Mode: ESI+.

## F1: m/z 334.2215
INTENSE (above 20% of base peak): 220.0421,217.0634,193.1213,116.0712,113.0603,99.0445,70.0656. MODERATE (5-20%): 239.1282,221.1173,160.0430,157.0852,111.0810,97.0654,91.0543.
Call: Best ion formula, uncertain: C16H32NO6+. The call may need more than this one scan. RT = 566 s CE 30.

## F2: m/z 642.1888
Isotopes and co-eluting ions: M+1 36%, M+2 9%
INTENSE (above 20% of base peak): 336.1002,335.1089,233.0591,220.0423,218.0579 [C12H10O4+•],217.0637,179.0493,162.0218,160.0430 [C6H10NO2S+]. MODERATE (5-20%): 317.0945 [C7H17N4O10+],308.0896,176.0716 [C10H10NO2+],116.0710 [C5H10NO2+],76.0224 [C2H6NS+].
Call: Ion C26H36N5O10S2+, likely [M+H]+ of C26H35N5O10S2; structure open. Likely class: Carboxylic acids and derivatives. Confidence 0.77. RT = 567 s CE 30.

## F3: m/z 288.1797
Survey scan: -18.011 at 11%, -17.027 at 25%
INTENSE (above 20% of base peak): 135.0801 [C9H11O+ loss of C5H15NO4],119.0863 [C9H11+ loss of C5H15NO5],107.0502 [C7H7O+ loss of C7H19NO4],99.0443 [C5H7O2+ loss of C9H19NO3]. MODERATE (5-20%): 207.1382 [C13H19O2+ loss of CH7NO3],169.0849,123.0816 [C8H11O+ loss of C6H15NO4],120.0900,113.0602 [C6H9O2+ loss of C8H17NO3],111.0810 [C7H11O+ loss of C7H15NO4],109.0657 [C7H9O+ loss of C7H17NO4],101.0603 [C5H9O2+ loss of C9H17NO3],97.0654 [C6H9O+ loss of C8H17NO4],95.0493 [C6H7O+ loss of C8H19NO4].
Call: Ion C14H26NO5+, likely [M+NH4]+ of C14H22O5; structure open. Confidence 0.83. RT = 567 s CE 30.

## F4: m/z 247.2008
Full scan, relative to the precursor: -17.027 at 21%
INTENSE (above 20% of base peak): 184.1336 [C10H18NO2+ loss of C2H9NO],125.0966 [C8H13O+ loss of C4H14N2O2]. MODERATE (5-20%): 185.1380,155.0712,147.1178 [C11H15+ loss of CH12N2O3],123.0804 [C8H11O+ loss of C4H16N2O2],121.1023 [C9H13+ loss of C3H14N2O3],111.0810 [C7H11O+ loss of C5H16N2O2],97.1017 [C7H13+ loss of C5H14N2O3],69.0707 [C5H9+ loss of C7H18N2O3],61.9688.
Call: Best ion formula, uncertain: C12H27N2O3+. This ion alone may not settle the call. Confidence 0.81. RT = 568 s CE 30.

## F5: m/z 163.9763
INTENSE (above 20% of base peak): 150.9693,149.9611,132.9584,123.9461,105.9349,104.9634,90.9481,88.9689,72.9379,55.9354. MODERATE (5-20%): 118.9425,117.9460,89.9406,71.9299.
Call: Likely inorganic or metal-containing ion. Confidence 0.80. RT = 568 s CE 30.

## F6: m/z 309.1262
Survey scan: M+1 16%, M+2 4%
INTENSE (above 20% of base peak): 309.1280 [precursor],174.0592 [C7H12NO2S+ (piece *CC1NC(C(=O)O)C(C)(C)S1)],128.0529 [C6H10NS+ loss of C9H11NO3]. MODERATE (5-20%): 263.1219 [C14H19N2OS+ loss of CH2O2],177.1020 [C10H13N2O+ loss of C5H8O2S],146.0639 [C6H12NOS+ loss of C9H9NO2],136.0760 [C8H10NO+ (piece *NC(=O)Cc1ccccc1)],100.0399 [C4H6NO2+]. FAINT (below 5%): 175.0615,104.0535,91.0549,59.0610 [C2H7N2+].
Call: [M+H]+ of C15H20N2O3S, probably benzylpenilloic acid, CC1(C)SC(CNC(=O)Cc2ccccc2)NC1C(=O)O. Likely class: Carboxylic acids and derivatives. Confidence 0.77. RT = 569 s CE 30.
Ranked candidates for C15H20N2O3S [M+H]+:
- benzylpenilloic acid, CC1(C)SC(CNC(=O)Cc2ccccc2)NC1C(=O)O (77%)
- other (23%)

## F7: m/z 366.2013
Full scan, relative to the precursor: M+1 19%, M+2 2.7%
INTENSE (above 20% of base peak): 219.1347 [C9H19N2O4+ loss of C9H9NO],207.1125 [C11H15N2O2+ loss of C7H13NO3],120.0811 [C8H10N+]. MODERATE (5-20%): 235.1077 [C12H15N2O3+ loss of C6H13NO2],201.1233 [C9H17N2O3+ loss of C9H11NO2],173.1284 [C8H17N2O2+ loss of C10H11NO3],162.0921 [C10H12NO+],132.1017 [C6H14NO2+],86.0970 [C5H12N+],60.0451 [C2H6NO+]. FAINT (below 5%): 217.0970,189.1022,159.0910,121.0846.
Call: Ion C18H28N3O5+, likely [M+H]+ of C18H27N3O5; structure open. Likely class: Polypeptides. Confidence 1.00. RT = 569 s CE 30.
Ranked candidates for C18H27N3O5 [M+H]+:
- Phe-Ser-Leu, CC(C)CC(NC(=O)C(CO)NC(=O)C(N)Cc1ccccc1)C(=O)O (30%)
- Phe-Ser-Ile, CCC(C)C(NC(=O)C(CO)NC(=O)C(N)Cc1ccccc1)C(=O)O (7%)
- other (63%)

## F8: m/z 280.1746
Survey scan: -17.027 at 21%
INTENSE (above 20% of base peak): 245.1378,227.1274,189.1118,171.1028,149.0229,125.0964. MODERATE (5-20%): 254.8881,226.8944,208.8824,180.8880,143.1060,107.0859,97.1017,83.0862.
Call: The ion is C12H26NO6+. This scan alone may not settle the call. RT = 569 s CE 30.

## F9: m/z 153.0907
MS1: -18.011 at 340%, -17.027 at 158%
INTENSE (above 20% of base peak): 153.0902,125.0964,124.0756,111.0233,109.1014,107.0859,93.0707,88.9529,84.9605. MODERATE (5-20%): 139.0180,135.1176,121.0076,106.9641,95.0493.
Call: Ion C9H13O2+, likely [M+H]+ of C9H12O2; structure open. RT = 571 s CE 30.

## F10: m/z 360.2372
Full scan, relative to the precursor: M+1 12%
INTENSE (above 20% of base peak): 314.0418,297.1714 [C16H25O5+ loss of C2H9NO],265.1454,227.2287,139.0755 [C8H11O2+],123.0804 [C8H11O+],121.1023 [C9H13+],111.0810 [C7H11O+],110.0084 [CH4NO5+],109.0647 [C7H9O+],97.0654 [C6H9O+],88.0763 [C4H10NO+],75.0030.
Call: Best ion formula, uncertain: C18H34NO6+. This scan alone may not settle the call. Confidence 0.78. RT = 571 s CE 30.

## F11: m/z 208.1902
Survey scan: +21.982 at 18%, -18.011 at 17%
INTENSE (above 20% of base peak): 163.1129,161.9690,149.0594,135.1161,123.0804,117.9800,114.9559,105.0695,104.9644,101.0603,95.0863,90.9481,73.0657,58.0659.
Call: Best ion formula, uncertain: C10H26NO3+. The call may need more than this one scan. Much of the strong signal is not assigned to this ion. RT = 571 s CE 30.

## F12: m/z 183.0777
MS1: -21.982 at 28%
INTENSE (above 20% of base peak): 155.0472 [C4H12O4P+ loss of C2H4],127.0160 [C2H8O4P+ loss of C4H8],123.0803,113.9639,98.9845 [H4O4P+ loss of C6H12]. MODERATE (5-20%): 183.0806 [precursor],141.9584,137.0962,105.0339,102.9478,95.0862,90.9482,89.9406,72.9379.
Call: Likely Triethyl phosphate, CCOP(=O)(OCC)OCC or a close isomer (C6H15O4P, [M+H]+). Confidence 0.74. RT = 573 s CE 30.
Ranked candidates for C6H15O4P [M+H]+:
- Triethyl phosphate, CCOP(=O)(OCC)OCC (50%)
- other (50%)

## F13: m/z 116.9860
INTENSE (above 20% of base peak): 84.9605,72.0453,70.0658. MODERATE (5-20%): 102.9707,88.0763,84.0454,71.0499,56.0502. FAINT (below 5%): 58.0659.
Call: Losses from the precursor: CH4O to 84.9605. RT = 573 s CE 30.

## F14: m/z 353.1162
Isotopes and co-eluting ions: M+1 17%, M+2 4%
INTENSE (above 20% of base peak): 309.1283 [C15H21N2O3S+ loss of CO2],174.0592 [C7H12NO2S+ loss of C9H9NO3],160.0430 [C6H10NO2S+ loss of C10H11NO3],128.0528 [C6H10NS+]. MODERATE (5-20%): 263.1219 [C14H19N2OS+ loss of C2H2O4],217.0637,177.1022 [C10H13N2O+ loss of C6H8O4S],146.0640 [C6H12NOS+],136.0759 [C8H10NO+],114.0379 [C5H8NS+],100.0398 [C4H6NO2+]. FAINT (below 5%): 175.0615,91.0550 [C7H7+],59.0614 [C2H7N2+].
Call: Tentatively Benzylpenicilloic acid, CC1(C)SC(C(NC(=O)Cc2ccccc2)C(=O)O)NC1C(=O)O (C16H20N2O5S, [M+H]+). Likely class: Carboxylic acids and derivatives. Confidence 0.69. RT = 573 s CE 30.
Ranked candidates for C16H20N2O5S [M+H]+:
- Benzylpenicilloic acid, CC1(C)SC(C(NC(=O)Cc2ccccc2)C(=O)O)NC1C(=O)O (69%)
- CC1(C)C(C(=O)O)N2C(=O)C(NC(=O)Cc3ccccc3)C2[SH]1O (7%)
- other (24%)

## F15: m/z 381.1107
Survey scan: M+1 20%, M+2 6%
INTENSE (above 20% of base peak): 263.0696 [C9H15N2O5S+ loss of C8H6O],245.0583,217.0637,189.0702,174.0591 [C7H12NO2S+],160.0430 [C6H10NO2S+]. MODERATE (5-20%): 309.1280 [C15H21N2O3S+ loss of C2O3],307.1121 [C15H19N2O3S+ loss of C2H2O3],218.0498 [C8H12NO4S+ loss of C9H9NO2],200.0370,199.0535 [C8H11N2O2S+ loss of C9H10O4],128.0529 [C6H10NS+],114.0380 [C5H8NS+],91.0552 [C7H7+].
Call: Ion C17H21N2O6S+, likely [M+H]+ of C17H20N2O6S; structure open. Likely class: Carboxylic acids and derivatives. Confidence 0.85. RT = 574 s CE 30.
Ranked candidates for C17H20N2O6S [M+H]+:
- CC1(C)SC(C(NC(=O)Cc2ccccc2)C(=O)O)N(C=O)C1C(=O)O (43%)
- other (57%)

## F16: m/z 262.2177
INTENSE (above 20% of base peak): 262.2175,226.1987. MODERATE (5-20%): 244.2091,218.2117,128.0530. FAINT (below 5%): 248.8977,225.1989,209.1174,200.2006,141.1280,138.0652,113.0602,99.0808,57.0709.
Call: Losses from the precursor: H2O to 244.2091, 2 H2O to 226.1987. Small ions: 141.1280 C9H17O+, 99.0808 C6H11O+. RT = 574 s CE 30.

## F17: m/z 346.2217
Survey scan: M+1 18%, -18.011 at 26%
INTENSE (above 20% of base peak): 311.1483,246.8619,205.8128,185.0807 [C9H13O4+ loss of C8H19NO2],153.0921 [C9H13O2+ loss of C8H19NO4],140.1441 [C9H18N+],111.0444 [C6H7O2+],109.1014 [C8H13+],97.0654 [C6H9O+],95.0863 [C7H11+],72.0719,58.0659 [C3H8N+],53.0764.
Call: Best ion formula, uncertain: C17H32NO6+. This scan alone may not settle the call. Confidence 0.80. RT = 575 s CE 30.

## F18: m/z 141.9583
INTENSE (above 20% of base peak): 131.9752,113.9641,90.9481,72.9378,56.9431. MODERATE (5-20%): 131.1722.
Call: Likely inorganic or metal-containing ion. Confidence 0.80. RT = 575 s CE 30.

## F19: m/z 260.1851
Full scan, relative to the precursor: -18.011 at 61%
INTENSE (above 20% of base peak): 225.2021,224.1640,207.1381 [C13H19O2+ loss of 2 H2O + NH3],189.1266,161.1335 [C12H17+ loss of CH9NO4]. MODERATE (5-20%): 206.1549 [C13H20NO+ loss of 3 H2O],185.0807,183.1003,182.0031,123.0804 [C8H11O+ loss of C5H15NO3],113.0602 [C6H9O2+ loss of C7H17NO2],111.0444 [C6H7O2+ loss of C7H19NO2],95.0863 [C7H11+ loss of C6H15NO4],72.8942.
Call: Best ion formula, uncertain: C13H26NO4+. This scan alone may not settle the call. Confidence 0.72. RT = 575 s CE 30.

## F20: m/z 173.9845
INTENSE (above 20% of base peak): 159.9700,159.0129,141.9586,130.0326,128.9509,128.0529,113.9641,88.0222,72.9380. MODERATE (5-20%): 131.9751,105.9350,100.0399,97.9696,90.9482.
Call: Likely inorganic or metal-containing ion. Confidence 0.80. RT = 576 s CE 30.

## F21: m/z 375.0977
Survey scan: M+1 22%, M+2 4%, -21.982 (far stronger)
INTENSE (above 20% of base peak): 253.1330 [C14H18N2NaO+ loss of C2H2O4S]. MODERATE (5-20%): 331.1076,254.1326,99.0444 [C5H7O2+]. FAINT (below 5%): 222.0746,216.0632,199.0849 [C10H12N2NaO+ loss of C6H8O4S],169.0870,158.0588,157.0870,123.0804,115.0753,97.0654,58.0659.
Call: Best ion formula, uncertain: C16H20N2NaO5S+. Confidence 0.54. RT = 576 s CE 30.
Ranked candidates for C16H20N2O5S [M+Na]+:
- Benzylpenicilloic acid, CC1(C)SC(C(NC(=O)Cc2ccccc2)C(=O)O)NC1C(=O)O (46%)
- other (54%)

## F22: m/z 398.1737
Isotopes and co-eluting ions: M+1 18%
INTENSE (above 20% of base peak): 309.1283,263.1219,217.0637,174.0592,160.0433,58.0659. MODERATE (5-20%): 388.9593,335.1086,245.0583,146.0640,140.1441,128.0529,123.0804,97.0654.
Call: Small ions: 140.1441 C9H18N+, 97.0654 C6H9O+. Formula candidates: C18H28N3O5S+ 0.45. RT = 576 s CE 30.

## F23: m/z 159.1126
INTENSE (above 20% of base peak): 159.1137 [precursor],114.0553 [C5H8NO2+ loss of C2H7N],72.0452 [C3H6NO+ loss of C4H9NO]. FAINT (below 5%): 145.9906,127.9799,113.0602,84.9605,72.9378,70.0294.
Call: Tentatively N,N-dimethylmorpholine-4-carboxamide, CN(C)C(=O)N1CCOCC1 (C7H14N2O2, [M+H]+). Confidence 0.55. RT = 577 s CE 30.
Ranked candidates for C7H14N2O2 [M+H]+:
- N,N-dimethylmorpholine-4-carboxamide, CN(C)C(=O)N1CCOCC1 (55%)
- other (45%)

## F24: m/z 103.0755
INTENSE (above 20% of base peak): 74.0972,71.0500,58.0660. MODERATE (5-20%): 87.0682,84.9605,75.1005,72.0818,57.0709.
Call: Best ion formula, uncertain: C5H11O2+. RT = 578 s CE 30.

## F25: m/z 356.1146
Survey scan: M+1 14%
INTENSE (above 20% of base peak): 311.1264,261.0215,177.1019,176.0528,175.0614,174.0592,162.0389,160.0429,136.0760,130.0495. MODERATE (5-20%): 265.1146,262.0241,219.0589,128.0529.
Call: Losses from the precursor: C6H12O6 to 176.0528. Small ions: 136.0760 C8H10NO+. RT = 578 s CE 30.

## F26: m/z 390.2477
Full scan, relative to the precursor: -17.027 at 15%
INTENSE (above 20% of base peak): 171.1026 [C9H15O3+],169.0872 [C9H13O3+],149.0228,123.0804 [C8H11O+],113.0602 [C6H9O2+],97.0654 [C6H9O+],88.0763. MODERATE (5-20%): 211.1338 [C12H19O3+ loss of C7H17NO4],127.0772,125.0966 [C8H13O+],109.0657 [C7H9O+],101.0603 [C5H9O2+],99.0443 [C5H7O2+],71.0863 [C5H11+].
Call: The ion is C19H36NO7+. Confidence 0.96. RT = 578 s CE 30.

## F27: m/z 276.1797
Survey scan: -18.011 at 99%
INTENSE (above 20% of base peak): 258.2244,241.1435 [C13H21O4+ loss of H2O + NH3],235.1728,234.9745,223.1331 [C13H19O3+ loss of 2 H2O + NH3],205.1229 [C13H17O2+ loss of H9NO3],195.1376 [C12H19O2+ loss of CH7NO3],183.1003,177.1266,171.1005,167.0700,113.0602 [C6H9O2+ loss of C7H17NO3],81.0707 [C6H9+ loss of C7H17NO5],57.0709 [C4H9+].
Call: Ion C13H26NO5+, likely [M+NH4]+ of C13H22O5; structure open. This scan alone may not settle the call. Confidence 0.92. RT = 578 s CE 30.
Ranked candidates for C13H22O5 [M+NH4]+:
- 6-oxotridecanedioic acid, O=C(O)CCCCCCC(=O)CCCCC(=O)O (21%)
- 2-oxotridecanedioic acid, O=C(O)CCCCCCCCCCC(=O)C(=O)O (7%)
- 7-oxotridecanedioic acid, O=C(O)CCCCCC(=O)CCCCCC(=O)O (5%)
- other (67%)

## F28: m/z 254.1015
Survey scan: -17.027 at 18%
INTENSE (above 20% of base peak): 149.0230 [C8H5O3+ loss of C4H11NO2],89.0604 [C4H9O2+ loss of C8H7NO3]. MODERATE (5-20%): 197.1174,161.0959 [C11H13O+ loss of CH3NO4],150.0273,123.0804 [C8H11O+ loss of C4H5NO4],95.0863 [C7H11+ loss of C5H5NO5],57.0709 [C4H9+ loss of C8H7NO5]. FAINT (below 5%): 195.1014 [C11H15O3+ loss of CHNO2],153.0921 [C9H13O2+ loss of C3H3NO3],141.0548 [C7H9O3+ loss of C5H7NO2],113.0602 [C6H9O2+ loss of C6H7NO3],97.0654 [C6H9O+ loss of C6H7NO4],81.0707 [C6H9+ loss of C6H7NO5].
Call: Best ion formula, uncertain: C12H16NO5+. Confidence 0.51. RT = 578 s CE 30.

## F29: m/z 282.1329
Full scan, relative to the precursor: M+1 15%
INTENSE (above 20% of base peak): 253.8799,217.2671,133.0851,123.0804 [C8H11O+ loss of C6H9NO4],107.0859 [C8H11+ loss of C6H9NO5],99.0434,95.0863 [C7H11+ loss of C7H9NO5],93.0708 [C7H9+ loss of C7H11NO5],83.0862 [C6H11+ loss of C8H9NO5],81.0707 [C6H9+],70.8911,69.0707 [C5H9+],57.0705 [C4H9+],56.0160.
Call: Best ion formula, uncertain: C14H20NO5+. Confidence 0.79. RT = 579 s CE 30.

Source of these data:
Source: Homo sapiens
MS platform: Agilent 6545 QTOF
This injection: extract: 80% methanol; material: breast cancer cells; genotype: control (empty vector); strain: MDA-MB-231; chromatography: Reversed phase; Agilent InfityLab Poroshell 120 SB-C18 (100 x 2.1mm, 2.7um)
Title: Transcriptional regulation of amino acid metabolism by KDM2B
